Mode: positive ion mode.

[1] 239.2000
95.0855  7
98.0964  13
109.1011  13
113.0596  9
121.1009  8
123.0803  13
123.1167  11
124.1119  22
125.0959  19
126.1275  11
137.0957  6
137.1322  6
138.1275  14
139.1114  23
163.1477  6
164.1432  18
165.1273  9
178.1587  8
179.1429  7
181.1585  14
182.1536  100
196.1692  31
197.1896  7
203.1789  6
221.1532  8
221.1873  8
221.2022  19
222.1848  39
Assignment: Likely formula C15H26O2 ([M+H]+, ion C15H27O2+). Retention 9.7 min.

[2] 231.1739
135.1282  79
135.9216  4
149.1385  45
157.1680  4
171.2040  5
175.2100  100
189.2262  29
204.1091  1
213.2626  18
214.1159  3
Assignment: Composition C16H23O+; not identified further. A better scan would help confirm this. Much of the strong signal is not assigned to this ion. Retention 9.9 min.

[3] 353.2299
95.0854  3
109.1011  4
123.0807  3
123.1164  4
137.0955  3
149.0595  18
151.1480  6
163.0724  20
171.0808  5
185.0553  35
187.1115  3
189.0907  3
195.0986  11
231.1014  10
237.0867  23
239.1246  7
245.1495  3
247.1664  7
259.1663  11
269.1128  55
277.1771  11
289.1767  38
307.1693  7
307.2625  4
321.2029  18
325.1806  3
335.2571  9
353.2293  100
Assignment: Tentative composition C20H33O5+. The call may need more than this one scan. Much of the strong signal is not assigned to this ion. Retention 9.9 min.

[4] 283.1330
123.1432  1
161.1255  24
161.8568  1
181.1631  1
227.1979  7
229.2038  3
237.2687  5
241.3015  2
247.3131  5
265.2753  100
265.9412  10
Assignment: Composition C18H19O3+; not identified further. A better scan would help confirm this. Much of the strong signal is not assigned to this ion. Retention 9.9 min.

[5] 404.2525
95.0853  2
97.0645  1
107.0853  1
109.1010  2
123.1166  2
136.0766  1
149.0596  3
154.0861  5 [C8H12NO2+]
209.1255  1
221.1492  1
251.1608  3
292.2015  35 [C16H26N3O2+]
293.1852  3
302.1857  14 [C17H24N3O2+]
314.2472  2
320.1583  4 [C16H22N3O4+]
320.1963  3
330.2178  1
343.2756  1
344.2768  1
358.2487  1
376.2586  100 [C21H34N3O3+]
386.2780  9
387.2997  4
394.2698  1
Assignment: Tentative composition C22H34N3O4+. Estimated probability 0.83. Retention 9.9 min.

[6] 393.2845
95.0853  4
109.1012  5 [C8H13+]
111.0801  3
121.1011  4
123.0800  11 [C8H11O+]
123.1164  5 [C9H15+]
139.1108  3
140.1068  6 [C8H14NO+]
140.1428  3
149.0591  9 [C9H9O2+]
149.0941  3
153.1377  3
175.1476  2
195.1385  3
215.1066  3
233.1550  2
261.1451  8
308.1963  16 [C16H26N3O3+]
309.1997  38
319.1855  4
333.2392  6
335.2180  3
337.1207  2
337.1938  3
357.2781  2
361.2319  4
375.2465  24
376.2586  100 [C21H34N3O3+]
Assignment: Tentative composition C21H37N4O3+. A better scan would help confirm this. Estimated probability 0.69. Retention 10.0 min.

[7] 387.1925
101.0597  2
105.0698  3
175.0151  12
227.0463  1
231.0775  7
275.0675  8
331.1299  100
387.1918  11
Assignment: Losses from the precursor: C4H8 to 331.1299. Formula candidates: C19H32O6P+ 0.22. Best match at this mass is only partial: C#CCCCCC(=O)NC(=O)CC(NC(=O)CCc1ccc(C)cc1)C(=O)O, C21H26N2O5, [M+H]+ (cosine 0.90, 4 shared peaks). Retention 10.0 min.

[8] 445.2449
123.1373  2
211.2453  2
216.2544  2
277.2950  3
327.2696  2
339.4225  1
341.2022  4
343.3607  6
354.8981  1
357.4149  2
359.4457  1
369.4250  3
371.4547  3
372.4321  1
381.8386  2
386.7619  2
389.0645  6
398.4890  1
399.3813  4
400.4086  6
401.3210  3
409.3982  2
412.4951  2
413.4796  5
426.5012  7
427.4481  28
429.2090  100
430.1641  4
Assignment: Reads as siloxane background ion. A better scan would help confirm this. Estimated probability 0.92. Retention 10.0 min.

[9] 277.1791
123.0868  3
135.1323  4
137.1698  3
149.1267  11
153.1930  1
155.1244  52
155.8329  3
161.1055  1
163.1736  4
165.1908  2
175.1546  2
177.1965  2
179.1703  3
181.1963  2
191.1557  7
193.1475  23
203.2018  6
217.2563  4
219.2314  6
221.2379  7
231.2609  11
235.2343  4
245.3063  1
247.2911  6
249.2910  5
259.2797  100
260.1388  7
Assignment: Tentative composition C17H25O3+. A better scan would help confirm this. Much of the strong signal is not assigned to this ion. Retention 10.1 min.

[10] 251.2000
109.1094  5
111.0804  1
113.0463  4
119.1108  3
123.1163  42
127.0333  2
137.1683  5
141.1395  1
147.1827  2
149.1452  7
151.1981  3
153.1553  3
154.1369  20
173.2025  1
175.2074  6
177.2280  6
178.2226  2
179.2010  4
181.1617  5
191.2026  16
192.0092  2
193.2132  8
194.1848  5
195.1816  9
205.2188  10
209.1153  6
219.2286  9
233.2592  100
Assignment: Composition C16H27O2+; not identified further. A better scan would help confirm this. Much of the strong signal is not assigned to this ion. Retention 10.1 min.

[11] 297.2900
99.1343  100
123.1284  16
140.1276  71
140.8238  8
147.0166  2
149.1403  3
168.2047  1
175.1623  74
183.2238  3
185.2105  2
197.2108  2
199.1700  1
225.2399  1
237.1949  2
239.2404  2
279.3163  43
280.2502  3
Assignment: Composition C18H37N2O+; not identified further. A better scan would help confirm this. Much of the strong signal is not assigned to this ion. Retention 10.2 min.

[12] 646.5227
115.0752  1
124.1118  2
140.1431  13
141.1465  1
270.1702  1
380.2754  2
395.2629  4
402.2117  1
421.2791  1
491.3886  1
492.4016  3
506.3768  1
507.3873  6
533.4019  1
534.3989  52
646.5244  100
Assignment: Formula candidates: C36H72NO8+ 0.62. Assuming C36H72NO8+: fragment formulas: 534.3989 C28H56NO8+, 507.3873 C27H55O8+, 395.2629 C19H39O8+, 140.1431 C9H18N+. Retention 10.2 min.

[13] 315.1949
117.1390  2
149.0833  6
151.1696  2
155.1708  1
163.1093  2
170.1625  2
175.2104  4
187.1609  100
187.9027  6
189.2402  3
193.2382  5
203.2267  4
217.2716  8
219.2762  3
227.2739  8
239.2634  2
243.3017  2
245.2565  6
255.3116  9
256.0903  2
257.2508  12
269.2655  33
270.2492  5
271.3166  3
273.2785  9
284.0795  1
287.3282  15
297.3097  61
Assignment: Composition C20H27O3+; not identified further. A better scan would help confirm this. Much of the strong signal is not assigned to this ion. Retention 10.3 min.

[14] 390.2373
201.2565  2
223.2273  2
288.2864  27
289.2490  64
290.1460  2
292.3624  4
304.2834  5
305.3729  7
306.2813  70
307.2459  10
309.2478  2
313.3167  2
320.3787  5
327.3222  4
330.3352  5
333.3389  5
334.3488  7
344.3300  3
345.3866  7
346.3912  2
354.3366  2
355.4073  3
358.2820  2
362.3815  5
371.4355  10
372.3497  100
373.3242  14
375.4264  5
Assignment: Composition C21H32N3O4+; not identified further. A better scan would help confirm this. Much of the strong signal is not assigned to this ion. Retention 10.3 min.

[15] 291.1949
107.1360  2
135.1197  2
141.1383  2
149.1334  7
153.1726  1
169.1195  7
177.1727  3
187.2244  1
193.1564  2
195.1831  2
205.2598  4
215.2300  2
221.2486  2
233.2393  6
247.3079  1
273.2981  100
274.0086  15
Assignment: Composition C18H27O3+; not identified further. A better scan would help confirm this. Much of the strong signal is not assigned to this ion. Retention 10.3 min.

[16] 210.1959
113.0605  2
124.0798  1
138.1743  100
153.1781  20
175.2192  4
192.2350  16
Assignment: Tentative composition C12H24N3+. A better scan would help confirm this. Much of the strong signal is not assigned to this ion. Retention 10.3 min.

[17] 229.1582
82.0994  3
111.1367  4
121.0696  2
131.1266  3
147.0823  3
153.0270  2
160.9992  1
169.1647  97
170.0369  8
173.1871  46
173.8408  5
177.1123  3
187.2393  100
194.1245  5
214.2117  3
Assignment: Composition C16H21O+; not identified further. A better scan would help confirm this. Much of the strong signal is not assigned to this ion. Retention 10.4 min.

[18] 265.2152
95.0854  7 [C7H11+]
107.0850  6 [C8H11+]
109.1009  12 [C8H13+]
121.1009  6 [C9H13+]
123.0800  9 [C8H11O+]
123.1164  9 [C9H15+]
125.0957  6 [C8H13O+]
127.1115  5 [C8H15O+]
135.0799  6 [C9H11O+]
135.1164  4 [C10H15+]
137.0956  14 [C9H13O+]
139.1112  4 [C9H15O+]
145.1007  5 [C11H13+]
149.0593  29
149.0957  11 [C10H13O+]
149.1319  9 [C11H17+]
151.1476  6 [C11H19+]
153.0906  7 [C9H13O2+]
163.1113  6 [C11H15O+]
189.1632  8 [C14H21+]
191.1060  6
207.1736  8 [C14H23O+]
219.1373  4
221.1525  7 [C14H21O2+]
229.1950  4 [C17H25+]
247.1688  14
247.2048  12 [C17H27O+]
265.2148  100 [precursor]
Assignment: Tentative composition C17H29O2+. Estimated probability 0.76. Retention 10.4 min.

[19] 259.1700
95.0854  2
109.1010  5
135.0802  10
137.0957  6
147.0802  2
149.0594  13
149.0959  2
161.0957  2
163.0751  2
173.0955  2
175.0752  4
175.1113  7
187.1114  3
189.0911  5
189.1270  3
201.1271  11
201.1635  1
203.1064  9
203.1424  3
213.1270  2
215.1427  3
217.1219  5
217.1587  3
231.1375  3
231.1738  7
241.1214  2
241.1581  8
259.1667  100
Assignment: Losses from the precursor: C2H2O to 217.1587. Formula candidates: C17H23O2+ 0.83. Assuming C17H23O2+: assigned ions: 241.1581 C17H21O+, 231.1738 C16H23O+, 231.1375 C15H19O2+, 217.1587 C15H21O+, 217.1219 C14H17O2+, 215.1427 C15H19O+, 213.1270 C15H17O+, 203.1424 C14H19O+, 203.1064 C13H15O2+, 201.1635 C15H21+, 201.1271 C14H17O+, 189.1270 C13H17O+, 189.0911 C12H13O2+, 187.1114 C13H15O+, 175.1113 C12H15O+, 175.0752 C11H11O2+, 173.0955 C12H13O+, 163.0751 C10H11O2+, 161.0957 C11H13O+, 149.0959 C10H13O+, 149.0594 C9H9O2+, 147.0802 C10H11O+, 137.0957 C9H13O+, 135.0802 C9H11O+, 109.1010 C8H13+, 95.0854 C7H11+. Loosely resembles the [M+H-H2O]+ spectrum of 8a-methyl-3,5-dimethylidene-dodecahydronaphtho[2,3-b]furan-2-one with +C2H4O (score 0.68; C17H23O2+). Retention 10.4 min.

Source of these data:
Species: Homo sapiens
Mass spectrometer: LTQ Orbitrap Velos
Treatment: icMERS-CoV infection
Time: 12 h
Method: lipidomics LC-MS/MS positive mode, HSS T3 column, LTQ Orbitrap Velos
Material: primary human airway epithelial cells
Project: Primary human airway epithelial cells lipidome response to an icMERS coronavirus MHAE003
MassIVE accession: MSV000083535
